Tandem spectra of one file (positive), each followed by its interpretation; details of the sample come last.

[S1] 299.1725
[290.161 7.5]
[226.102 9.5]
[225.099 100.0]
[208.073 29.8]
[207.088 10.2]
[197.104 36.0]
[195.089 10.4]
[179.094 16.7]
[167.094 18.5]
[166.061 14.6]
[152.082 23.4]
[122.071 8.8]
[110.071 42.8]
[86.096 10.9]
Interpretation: Best ion formula, uncertain: C13H23N4O4+. Confidence 0.75. Elutes at 3.3 min.
Peak formulas, by exact mass: m/z 86.096 C5H12N+ | m/z 110.071 C5H8N3+ (loss of C8H15NO4) | m/z 122.071 C6H8N3+ (loss of C7H15NO4) | m/z 152.082 C7H10N3O+ (loss of C6H13NO3) | m/z 166.061 C7H8N3O2+ (loss of C6H15NO2) | m/z 167.094 C7H11N4O+ (loss of C6H12O3) | m/z 179.094 C8H11N4O+ (loss of C5H12O3) | m/z 195.089 C8H11N4O2+ (loss of C5H12O2) | m/z 197.104 C8H13N4O2+ (loss of C5H10O2) | m/z 207.088 C11H13NO3+• | m/z 208.073 C11H12O4+• | m/z 225.099 C9H13N4O3+ (loss of C4H10O)

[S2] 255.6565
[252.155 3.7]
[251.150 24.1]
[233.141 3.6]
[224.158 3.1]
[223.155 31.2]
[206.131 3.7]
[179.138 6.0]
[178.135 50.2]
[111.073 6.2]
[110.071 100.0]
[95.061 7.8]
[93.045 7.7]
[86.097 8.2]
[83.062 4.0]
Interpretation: Unassigned. Elutes at 3.3 min.

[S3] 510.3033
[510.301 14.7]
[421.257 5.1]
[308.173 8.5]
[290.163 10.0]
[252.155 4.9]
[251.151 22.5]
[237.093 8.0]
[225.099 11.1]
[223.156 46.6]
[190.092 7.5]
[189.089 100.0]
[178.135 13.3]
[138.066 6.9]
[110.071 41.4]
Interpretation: [M+H]+ of C23H39N7O6; a weak lead is CC(C)CC(NC(=O)CNC(=O)C(CC(C)C)NC(=O)C(N)Cc1cnc[nH]1)C(=O)NC(C)C(=O)O or something close to it. Class: Polypeptides. This scan alone may not settle the call. Confidence 0.51. Elutes at 3.3 min.
Candidates for C23H39N7O6 [M+H]+, with the chance of each: 26% CC(C)CC(NC(=O)CNC(=O)C(CC(C)C)NC(=O)C(N)Cc1cnc[nH]1)C(=O)NC(C)C(=O)O | 74% other
Peak formulas, by exact mass: m/z 110.071 C5H8N3+ | m/z 138.066 C6H8N3O+ | m/z 178.135 C10H16N3+ | m/z 189.089 C8H9N6+ | m/z 223.156 C11H19N4O+ | m/z 225.099 C9H13N4O3+ | m/z 237.093 C16H13O2+ | m/z 290.163 C14H20N5O2+ | m/z 308.173 C14H22N5O3+ | m/z 421.257 C20H33N6O4+ (loss of C3H7NO2) | m/z 510.301 precursor

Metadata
Source: Homo sapiens
Instrument: maXis
Sample: extract: ethanol-water (9:1); method: C18 reverse phase, positive ESI, Bruker maXis Impact HD; clinical group: AIDS; material: blood plasma
Title: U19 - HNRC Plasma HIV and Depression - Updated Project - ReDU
